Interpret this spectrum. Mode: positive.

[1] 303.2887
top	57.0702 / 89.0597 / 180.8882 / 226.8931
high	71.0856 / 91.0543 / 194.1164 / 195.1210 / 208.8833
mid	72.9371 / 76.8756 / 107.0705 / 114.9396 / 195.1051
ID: Likely formula C18H38O3 ([M+H]+, ion C18H39O3+). Some main peaks are unassigned, so the spectrum may be mixed.
